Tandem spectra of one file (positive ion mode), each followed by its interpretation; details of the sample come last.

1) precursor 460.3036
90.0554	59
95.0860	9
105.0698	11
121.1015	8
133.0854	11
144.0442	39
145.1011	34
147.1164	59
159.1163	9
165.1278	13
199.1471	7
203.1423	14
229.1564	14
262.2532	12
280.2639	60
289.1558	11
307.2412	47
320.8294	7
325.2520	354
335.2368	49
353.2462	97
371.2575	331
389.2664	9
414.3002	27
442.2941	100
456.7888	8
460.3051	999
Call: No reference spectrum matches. Formula: undetermined. By mass alone: 147.1164 C11H15+, 145.1011 C11H13+, 90.0554 C3H8NO2+. Observed at 5.4 min.

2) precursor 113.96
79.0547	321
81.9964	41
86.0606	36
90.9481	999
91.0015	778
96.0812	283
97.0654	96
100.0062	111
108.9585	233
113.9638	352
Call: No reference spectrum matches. Formula: undetermined. Observed at 5.5 min.

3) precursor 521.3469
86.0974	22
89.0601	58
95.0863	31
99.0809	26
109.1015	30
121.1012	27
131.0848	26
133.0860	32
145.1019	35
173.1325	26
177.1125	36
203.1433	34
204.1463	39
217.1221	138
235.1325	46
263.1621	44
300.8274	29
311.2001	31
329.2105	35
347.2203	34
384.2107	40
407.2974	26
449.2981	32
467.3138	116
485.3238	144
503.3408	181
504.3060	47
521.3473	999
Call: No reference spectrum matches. Formula: undetermined. By mass alone: 173.1325 C13H17+, 133.0860 C6H13O3+, 121.1012 C9H13+, 109.1015 C8H13+, 99.0809 C6H11O+, 89.0601 C4H9O2+. Possible markers: 133.0860 (polyethylene glycol unit), 89.0601 (polyethylene glycol unit). Observed at 5.5 min.

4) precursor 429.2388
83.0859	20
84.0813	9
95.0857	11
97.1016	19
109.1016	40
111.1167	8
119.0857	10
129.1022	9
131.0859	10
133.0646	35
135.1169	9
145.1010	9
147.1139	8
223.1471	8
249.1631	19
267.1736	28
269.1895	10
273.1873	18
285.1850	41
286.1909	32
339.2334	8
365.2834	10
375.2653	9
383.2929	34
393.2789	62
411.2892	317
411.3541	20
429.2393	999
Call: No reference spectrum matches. Formula: undetermined. By mass alone: 109.1016 C8H13+, 97.1016 C7H13+, 83.0859 C6H11+. Observed at 5.6 min.

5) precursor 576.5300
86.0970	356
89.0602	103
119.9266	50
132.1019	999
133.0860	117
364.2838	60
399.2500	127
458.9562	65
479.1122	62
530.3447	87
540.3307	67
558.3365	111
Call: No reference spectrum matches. Formula: undetermined. By mass alone: 133.0860 C6H13O3+, 132.1019 C6H14NO2+, 89.0602 C4H9O2+, 86.0970 C5H12N+. Possible markers: 86.0970 (leucine or isoleucine immonium). Observed at 5.6 min.

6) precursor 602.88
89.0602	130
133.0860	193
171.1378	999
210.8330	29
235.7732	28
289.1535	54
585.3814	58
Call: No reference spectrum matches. Formula: undetermined. By mass alone: 133.0860 C6H13O3+, 89.0602 C4H9O2+. Possible markers: 133.0860 (polyethylene glycol unit). Observed at 5.6 min.

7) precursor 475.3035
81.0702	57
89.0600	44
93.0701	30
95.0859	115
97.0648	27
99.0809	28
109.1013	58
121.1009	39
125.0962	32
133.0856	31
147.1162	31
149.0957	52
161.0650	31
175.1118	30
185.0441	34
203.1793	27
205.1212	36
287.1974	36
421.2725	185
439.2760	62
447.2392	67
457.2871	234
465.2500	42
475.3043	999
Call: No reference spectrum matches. Formula: undetermined. By mass alone: 147.1162 C11H15+, 125.0962 C8H13O+, 121.1009 C9H13+, 109.1013 C8H13+, 99.0809 C6H11O+, 97.0648 C6H9O+, 95.0859 C7H11+, 93.0701 C7H9+, 89.0600 C4H9O2+, 81.0702 C6H9+. Possible markers: 89.0600 (polyethylene glycol unit). Observed at 5.7 min.

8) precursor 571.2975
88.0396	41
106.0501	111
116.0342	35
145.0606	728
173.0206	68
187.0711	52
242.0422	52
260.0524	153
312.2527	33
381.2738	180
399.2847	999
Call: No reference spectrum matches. Formula: undetermined. By mass alone: 145.0606 C5H9N2O3+, 106.0501 C3H8NO3+. Observed at 5.7 min.

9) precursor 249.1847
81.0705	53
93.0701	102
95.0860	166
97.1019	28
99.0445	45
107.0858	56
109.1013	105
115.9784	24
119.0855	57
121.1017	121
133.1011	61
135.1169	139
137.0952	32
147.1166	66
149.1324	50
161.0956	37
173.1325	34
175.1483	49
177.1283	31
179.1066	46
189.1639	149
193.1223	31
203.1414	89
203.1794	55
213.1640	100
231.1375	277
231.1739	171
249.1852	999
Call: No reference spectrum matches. Formula: undetermined. By mass alone: 173.1325 C13H17+, 149.1324 C11H17+, 147.1166 C11H15+, 135.1169 C10H15+, 133.1011 C10H13+, 121.1017 C9H13+, 119.0855 C9H11+, 109.1013 C8H13+, 107.0858 C8H11+, 99.0445 C5H7O2+, 97.1019 C7H13+, 95.0860 C7H11+, 93.0701 C7H9+, 81.0705 C6H9+. Observed at 5.7 min.

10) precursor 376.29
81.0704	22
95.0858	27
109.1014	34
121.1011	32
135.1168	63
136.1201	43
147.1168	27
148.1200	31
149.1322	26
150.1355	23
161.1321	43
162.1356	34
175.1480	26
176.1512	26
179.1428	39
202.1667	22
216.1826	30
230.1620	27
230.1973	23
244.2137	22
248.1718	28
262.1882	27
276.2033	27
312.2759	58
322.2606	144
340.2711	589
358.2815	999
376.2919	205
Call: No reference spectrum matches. Formula: undetermined. By mass alone: 135.1168 C10H15+. Observed at 5.7 min.

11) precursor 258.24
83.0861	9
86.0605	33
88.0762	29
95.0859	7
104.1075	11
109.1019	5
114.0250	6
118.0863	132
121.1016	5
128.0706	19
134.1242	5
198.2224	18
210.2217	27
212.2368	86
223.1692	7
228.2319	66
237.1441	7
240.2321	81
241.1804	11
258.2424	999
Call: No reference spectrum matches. Formula: undetermined. Observed at 5.7 min.

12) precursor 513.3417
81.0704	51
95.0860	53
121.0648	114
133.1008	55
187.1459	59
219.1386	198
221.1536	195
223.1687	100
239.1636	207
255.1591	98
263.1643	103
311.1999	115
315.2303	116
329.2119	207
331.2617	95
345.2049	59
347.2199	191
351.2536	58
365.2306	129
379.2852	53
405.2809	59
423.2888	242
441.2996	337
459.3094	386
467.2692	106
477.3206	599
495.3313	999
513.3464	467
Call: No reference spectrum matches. Formula: undetermined. By mass alone: 133.1008 C10H13+, 121.0648 C8H9O+, 95.0860 C7H11+, 81.0704 C6H9+. Observed at 5.7 min.

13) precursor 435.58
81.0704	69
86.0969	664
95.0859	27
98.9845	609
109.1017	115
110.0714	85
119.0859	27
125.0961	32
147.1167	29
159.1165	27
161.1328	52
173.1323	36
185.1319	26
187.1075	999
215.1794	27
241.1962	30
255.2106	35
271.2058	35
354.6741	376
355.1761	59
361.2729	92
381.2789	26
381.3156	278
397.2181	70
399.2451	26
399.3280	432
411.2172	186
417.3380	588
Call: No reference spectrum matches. Formula: undetermined. By mass alone: 161.1328 C12H17+, 110.0714 C5H8N3+, 109.1017 C8H13+, 86.0969 C5H12N+, 81.0704 C6H9+. Possible markers: 86.0969 (leucine or isoleucine immonium). Observed at 5.7 min.

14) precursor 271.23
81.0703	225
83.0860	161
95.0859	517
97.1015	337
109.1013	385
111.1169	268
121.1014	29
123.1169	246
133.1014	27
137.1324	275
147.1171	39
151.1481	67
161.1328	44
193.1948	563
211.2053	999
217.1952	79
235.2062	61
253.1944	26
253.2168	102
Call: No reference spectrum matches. Formula: undetermined. Observed at 5.7 min.

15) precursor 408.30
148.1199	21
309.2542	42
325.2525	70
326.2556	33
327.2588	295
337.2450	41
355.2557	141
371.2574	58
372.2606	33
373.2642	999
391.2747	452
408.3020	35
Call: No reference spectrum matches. Formula: undetermined. Observed at 5.9 min.

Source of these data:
Organism or sample type: Homo sapiens
Instrument: Q Exactive
Method: Q Exactive
Material: feces
Project: AMG SeedGrant
